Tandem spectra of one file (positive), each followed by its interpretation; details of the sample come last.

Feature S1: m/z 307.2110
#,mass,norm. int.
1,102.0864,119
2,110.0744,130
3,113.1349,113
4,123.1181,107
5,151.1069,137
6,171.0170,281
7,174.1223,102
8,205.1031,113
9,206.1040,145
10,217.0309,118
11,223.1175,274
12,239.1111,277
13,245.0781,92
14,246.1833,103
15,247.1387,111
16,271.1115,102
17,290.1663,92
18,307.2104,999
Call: Small ions: 174.1223 C7H16N3O2+. It comes off at 140 s.

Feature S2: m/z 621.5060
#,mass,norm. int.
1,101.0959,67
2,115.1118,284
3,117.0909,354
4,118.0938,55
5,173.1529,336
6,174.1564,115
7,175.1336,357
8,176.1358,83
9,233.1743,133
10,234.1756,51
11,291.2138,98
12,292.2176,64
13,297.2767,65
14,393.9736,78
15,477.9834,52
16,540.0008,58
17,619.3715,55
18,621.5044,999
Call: Tentative formulas, best first: C38H69O6+ (score 0.40, explains 58%). It comes off at 546 s.

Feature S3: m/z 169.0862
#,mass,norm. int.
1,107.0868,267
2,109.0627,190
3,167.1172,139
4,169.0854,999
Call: The ion is C9H13O3+. This scan alone may not settle the call. It comes off at 560 s.

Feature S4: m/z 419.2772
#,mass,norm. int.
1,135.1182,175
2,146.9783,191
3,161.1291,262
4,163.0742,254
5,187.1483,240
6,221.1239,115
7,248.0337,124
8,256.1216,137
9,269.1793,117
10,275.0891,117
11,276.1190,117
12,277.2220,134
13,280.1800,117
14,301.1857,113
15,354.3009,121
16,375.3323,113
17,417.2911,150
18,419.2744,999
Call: No confident match or formula. It comes off at 393 s.

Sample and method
Species: Homo sapiens
Instrument: maXis
Preparation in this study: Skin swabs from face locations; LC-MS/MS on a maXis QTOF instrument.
Time: end of washout, week 4
Material: facial skin swab
Treatment: no cleanser (washout, water only)
Dataset: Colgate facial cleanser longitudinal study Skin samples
